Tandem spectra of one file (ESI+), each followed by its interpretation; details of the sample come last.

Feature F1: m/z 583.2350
87.0442 37 C4H7O2+
89.0598 88 C4H9O2+
95.0491 48 C6H7O+
117.0699 38 C9H9+
133.0860 50
143.0856 100 C11H11+
201.1275 56 C14H17O+
463.1938 46 C22H32NaO9+
523.2148 61 C24H36NaO11+
583.2356 81 C26H40NaO13+ precursor
Annotation: Ion formula probably C26H40NaO13+. Eluted at 288 s.

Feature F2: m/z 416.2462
89.0597 42
133.0859 22
184.1157 20 C10H18NS+
224.1102 23 C12H18NOS+
230.1210 91 C11H20NO2S+
242.1209 80 C12H20NO2S+
244.1366 19 C12H22NO2S+
245.0451 23
260.0946 22 C11H18NO4S+
288.1261 100 C13H22NO4S+
Annotation: Ion formula probably C21H38NO5S+. A better scan would help confirm this. Eluted at 288 s.

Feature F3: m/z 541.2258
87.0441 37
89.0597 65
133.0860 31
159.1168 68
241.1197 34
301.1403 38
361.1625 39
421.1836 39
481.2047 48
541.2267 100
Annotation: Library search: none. No confident formula. Mass differences fit C2H4O2 to 481.2047, C6H12O6 to 361.1625. Small ions: 159.1168 C12H15+, 89.0597 C4H9O2+, 87.0441 C4H7O2+. Eluted at 289 s.

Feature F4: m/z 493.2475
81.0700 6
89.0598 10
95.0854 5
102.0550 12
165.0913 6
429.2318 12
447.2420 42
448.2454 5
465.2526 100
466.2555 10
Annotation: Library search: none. Ranked ion formulas (unconfirmed): C24H37N4O5S+ (91% of fragment height). Mass differences fit CO to 465.2526, CH2O2 to 447.2420, CH2O2 + H2O to 429.2318. Small ions: 165.0913 C10H13O2+, 102.0550 C4H8NO2+, 95.0854 C7H11+, 89.0598 C4H9O2+, 81.0700 C6H9+. Eluted at 289 s.

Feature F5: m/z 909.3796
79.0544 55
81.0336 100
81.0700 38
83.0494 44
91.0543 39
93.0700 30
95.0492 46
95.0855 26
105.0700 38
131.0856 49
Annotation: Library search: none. No confident formula. Small ions: 131.0856 C10H11+, 105.0700 C8H9+, 95.0855 C7H11+, 95.0492 C6H7O+, 93.0700 C7H9+, 91.0543 C7H7+, 83.0494 C5H7O+, 81.0700 C6H9+, 81.0336 C5H5O+, 79.0544 C6H7+. Eluted at 290 s.

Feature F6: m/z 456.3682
129.0910 31 C7H13O2+
145.1013 10 C11H13+
213.1640 10 C16H21+
227.1796 10 C17H23+
253.1950 14
349.2894 17
367.2998 19 C26H39O+
385.3104 100 C26H41O2+
386.3134 12
403.3208 28 C26H43O3+
Annotation: Tentatively CC(O)C(O)CCC(C)C1CCC2C3C(O)CC4CC(O)CCC4(C)C3CC(O)C12C or a related isomer (C26H46O5, [M+NH4]+). Class: Steroids and steroid derivatives. Eluted at 290 s.
Structure candidates for C26H46O5 [M+NH4]+, most likely first: CC(O)C(O)CCC(C)C1CCC2C3C(O)CC4CC(O)CCC4(C)C3CC(O)C12C 0.22 | CC(CCC(O)CCO)C1CCC2C3C(O)CC4CC(O)CCC4(C)C3CC(O)C12C 0.13 | not listed 0.65

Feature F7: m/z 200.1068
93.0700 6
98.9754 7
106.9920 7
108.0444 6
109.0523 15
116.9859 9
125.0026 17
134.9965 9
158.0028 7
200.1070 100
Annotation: Ion C13H14NO+, likely [M+H]+ of C13H13NO; structure open. Eluted at 291 s.

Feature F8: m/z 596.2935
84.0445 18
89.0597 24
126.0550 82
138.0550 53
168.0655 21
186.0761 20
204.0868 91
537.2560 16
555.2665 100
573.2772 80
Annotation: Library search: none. Ranked ion formulas (unconfirmed): C26H46NO14+ (77% of fragment height). Small ions: 168.0655 C8H10NO3+, 138.0550 C7H8NO2+, 126.0550 C6H8NO2+, 89.0597 C4H9O2+, 84.0445 C4H6NO+. Eluted at 292 s.

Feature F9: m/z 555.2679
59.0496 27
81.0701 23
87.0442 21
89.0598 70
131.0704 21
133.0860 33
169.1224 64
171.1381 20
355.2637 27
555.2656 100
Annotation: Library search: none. Ranked ion formulas (unconfirmed): C30H39N2O8+ (93% of fragment height). Small ions: 171.1381 C10H19O2+, 169.1224 C10H17O2+, 131.0704 C6H11O3+, 89.0598 C4H9O2+, 87.0442 C4H7O2+, 81.0701 C6H9+, 59.0496 C3H7O+. Eluted at 293 s.

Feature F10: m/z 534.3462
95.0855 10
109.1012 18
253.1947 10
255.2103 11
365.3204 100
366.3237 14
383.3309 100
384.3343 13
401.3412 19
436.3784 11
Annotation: Ion formula C27H52NO7S+; adduct and structure open. A better scan would help confirm this. Eluted at 294 s.

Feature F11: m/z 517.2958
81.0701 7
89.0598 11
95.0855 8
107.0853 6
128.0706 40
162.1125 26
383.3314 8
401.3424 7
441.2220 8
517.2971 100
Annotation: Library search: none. No confident formula. Small ions: 162.1125 C7H16NO3+, 128.0706 C6H10NO2+, 107.0853 C8H11+, 95.0855 C7H11+, 89.0598 C4H9O2+, 81.0701 C6H9+. Eluted at 294 s.

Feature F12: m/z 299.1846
79.0544 25 C6H7+
81.0700 21 C6H9+
93.0699 34 C7H9+
105.0699 38 C8H9+
119.0855 27 C9H11+
121.1012 100 C9H13+
125.0961 15 C8H13O+
133.1012 36
161.1325 88 C12H17+
179.1431 19 C12H19O+
Annotation: Ion C16H27O5+, likely [M+H]+ of C16H26O5; structure open. Eluted at 294 s.

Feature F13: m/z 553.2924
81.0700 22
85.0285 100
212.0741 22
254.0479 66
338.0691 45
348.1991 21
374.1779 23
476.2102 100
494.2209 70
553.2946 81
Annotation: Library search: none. No confident formula. Mass differences fit C3H9N to 494.2209. Small ions: 85.0285 C4H5O2+, 81.0700 C6H9+. Eluted at 295 s.

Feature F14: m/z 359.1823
81.0700 35 C6H9+
85.0285 35 C4H5O2+
105.0696 31 C8H9+
119.0855 32 C9H11+
121.1011 75 C9H13+
133.1012 31
161.1328 84 C12H17+
215.1538 36
341.1974 60
359.1853 100 C19H28NaO5+ precursor
Annotation: Ion C19H28NaO5+, likely [M+Na]+ of C19H28O5; structure open. Eluted at 296 s.

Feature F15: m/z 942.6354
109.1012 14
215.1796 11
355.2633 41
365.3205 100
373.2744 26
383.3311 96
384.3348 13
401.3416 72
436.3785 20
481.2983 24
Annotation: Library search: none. No confident formula. Small ions: 109.1012 C8H13+. Eluted at 296 s.

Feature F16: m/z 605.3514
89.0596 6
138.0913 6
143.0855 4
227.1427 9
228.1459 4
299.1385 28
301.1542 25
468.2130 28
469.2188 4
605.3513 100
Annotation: Ion formula probably C28H54NaO12+. This ion alone may not settle the call. Eluted at 296 s.

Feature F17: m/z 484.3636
59.0496 16 C3H7O+
81.0700 19 C6H9+
101.0597 25 C5H9O2+
157.0860 26 C8H13O3+
161.1323 17 C12H17+
253.1948 24 C19H25+
363.1767 17
413.3049 100 C27H41O3+
431.3164 37 C27H43O4+
484.3650 27 C27H50NO6+ precursor
Annotation: [M+NH4]+ of C27H46O6; probably CC(CCC(O)C(C)C(=O)O)C1CCC2C3C(O)CC4CC(O)CCC4(C)C3CC(O)C12C or a near isomer. Class: Steroids and steroid derivatives. Eluted at 297 s.
Structure candidates for C27H46O6 [M+NH4]+, most likely first: CC(CCC(O)C(C)C(=O)O)C1CCC2C3C(O)CC4CC(O)CCC4(C)C3CC(O)C12C 0.29 | CC(CCC(O)C(C)C(=O)O)C1C(O)CC2C3C(O)CC4CC(O)CCC4(C)C3CCC21C 0.06 | CCC1C(O)C2C(CC(O)C3(C)C(C(C)CC(CO)C(=O)O)CCC23)C2(C)CCC(O)CC12 0.04 | CC(CCC(O)C(C)C(=O)O)C1CCC2C3CC(O)C4CC(O)CCC4(C)C3CC(O)C12C 0.03 | not listed 0.58

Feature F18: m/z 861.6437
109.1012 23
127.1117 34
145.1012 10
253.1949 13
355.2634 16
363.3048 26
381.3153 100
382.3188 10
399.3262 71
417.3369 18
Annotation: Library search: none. No confident formula. Small ions: 145.1012 C11H13+, 127.1117 C8H15O+, 109.1012 C8H13+. Eluted at 298 s.

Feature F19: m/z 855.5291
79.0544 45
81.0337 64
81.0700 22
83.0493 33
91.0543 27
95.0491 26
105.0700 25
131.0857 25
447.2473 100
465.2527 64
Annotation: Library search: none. No confident formula. Small ions: 131.0857 C10H11+, 105.0700 C8H9+, 95.0491 C6H7O+, 91.0543 C7H7+, 83.0493 C5H7O+, 81.0700 C6H9+, 81.0337 C5H5O+, 79.0544 C6H7+. Eluted at 298 s.

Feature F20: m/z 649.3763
73.0288 10 C3H5O2+
81.0700 8 C6H9+
87.0441 15 C4H7O2+
89.0598 40 C4H9O2+
93.0698 8 C7H9+
95.0855 9 C7H11+
133.0859 15
177.1122 9 C8H17O4+
192.1020 9
649.3775 100 C30H58NaO13+ precursor
Annotation: Ion C30H58NaO13+, likely [M+Na]+ of C30H58O13; structure open. This ion alone may not settle the call. Eluted at 298 s.

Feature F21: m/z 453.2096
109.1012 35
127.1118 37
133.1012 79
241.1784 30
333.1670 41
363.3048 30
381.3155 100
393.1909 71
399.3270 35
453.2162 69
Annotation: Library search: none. No confident formula. Small ions: 127.1118 C8H15O+, 109.1012 C8H13+. Eluted at 299 s.

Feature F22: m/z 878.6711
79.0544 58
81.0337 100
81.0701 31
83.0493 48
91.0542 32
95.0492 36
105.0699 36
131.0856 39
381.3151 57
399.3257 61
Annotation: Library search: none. No confident formula. Small ions: 131.0856 C10H11+, 105.0699 C8H9+, 95.0492 C6H7O+, 91.0542 C7H7+, 83.0493 C5H7O+, 81.0701 C6H9+, 81.0337 C5H5O+, 79.0544 C6H7+. Eluted at 299 s.

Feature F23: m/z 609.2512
89.0597 67 C4H9O2+
105.0700 36 C8H9+
117.0699 34 C9H9+
133.0861 39
143.0856 97 C11H11+
169.1011 39 C13H13+
227.1432 62 C16H19O+
489.2088 52 C24H34NaO9+
549.2304 71 C26H38NaO11+
609.2520 100 C28H42NaO13+ precursor
Annotation: Ion C28H42NaO13+, likely [M+Na]+ of C28H42O13; structure open. Eluted at 300 s.

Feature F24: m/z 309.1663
81.0700 7 C6H9+
95.0857 7 C7H11+
107.0854 6 C8H11+
109.1014 7 C8H13+
167.1431 49 C11H19O+
223.2172 7
245.0697 13
249.1460 73 C13H22NaO3+
274.9057 7
309.1669 100 C15H26NaO5+ precursor
Annotation: Ion formula probably C15H26NaO5+. A better scan would help confirm this. Eluted at 300 s.

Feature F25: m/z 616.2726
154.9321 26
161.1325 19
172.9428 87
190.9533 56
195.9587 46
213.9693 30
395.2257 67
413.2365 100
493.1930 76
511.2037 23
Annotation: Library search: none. No confident formula. Small ions: 161.1325 C12H17+. Eluted at 300 s.

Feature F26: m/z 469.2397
81.0701 35 C6H9+
95.0855 26 C7H11+
109.1012 22 C8H13+
147.1168 28 C11H15+
349.1989 27 C18H30NaO5+
397.3106 41
398.3138 23
409.2244 51
415.3212 29
469.2410 100 C22H38NaO9+ precursor
Annotation: Ion formula probably C22H38NaO9+. This ion alone may not settle the call. Eluted at 301 s.

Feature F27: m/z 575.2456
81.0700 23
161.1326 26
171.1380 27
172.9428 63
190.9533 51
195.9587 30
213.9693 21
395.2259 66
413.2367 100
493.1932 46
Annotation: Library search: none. No confident formula. Small ions: 171.1380 C10H19O2+, 161.1326 C12H17+, 81.0700 C6H9+. Eluted at 301 s.

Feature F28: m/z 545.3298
81.0701 10 C6H9+
87.0440 11 C4H7O2+
89.0598 38 C4H9O2+
133.0859 19
145.1012 10 C11H13+
180.1020 52
245.1536 8 C16H21O2+
255.1494 11
303.1697 19
545.3324 100 C26H50NaO10+ precursor
Annotation: Ion C26H50NaO10+, likely [M+Na]+ of C26H50O10; structure open. This ion alone may not settle the call. Eluted at 301 s.

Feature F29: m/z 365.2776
81.0701 41 C6H9+
88.0757 34 C4H10NO+
95.0856 43 C7H11+
109.1013 33 C8H13+
121.1013 24 C9H13+
126.0526 45 C4H9NNaO2+
240.2328 25 C15H30NO+
262.2137 41 C15H29NNaO+
307.2711 51 C17H36N2NaO+
365.2773 100 C19H38N2NaO3+ precursor
Annotation: [M+Na]+ of C19H38N2O3; probably Lauramidopropyl betaine, CCCCCCCCCCCC(=O)NCCC[N+](C)(C)CC(=O)[O-] or a near isomer. This ion alone may not settle the call. Eluted at 302 s.

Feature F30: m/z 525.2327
89.0597 34 C4H9O2+
95.0856 25 C7H11+
145.1012 50 C11H13+
161.1325 25 C12H17+
165.0911 73 C10H13O2+
203.1430 40 C14H19O+
345.1671 32 C18H26NaO5+
405.1883 51 C20H30NaO7+
465.2089 68 C22H34NaO9+
525.2308 100 C24H38NaO11+ precursor
Annotation: Ion C24H38NaO11+, likely [M+Na]+ of C24H38O11; structure open. Eluted at 302 s.

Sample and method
Sample origin: Homo sapiens
Instrument: Q Exactive
Study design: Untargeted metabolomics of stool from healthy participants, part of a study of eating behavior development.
Extract: ethanol-water (9:1)
Method: C18 RP-UHPLC, Q Exactive, positive mode
Clinical group: healthy
Material: stool
Study: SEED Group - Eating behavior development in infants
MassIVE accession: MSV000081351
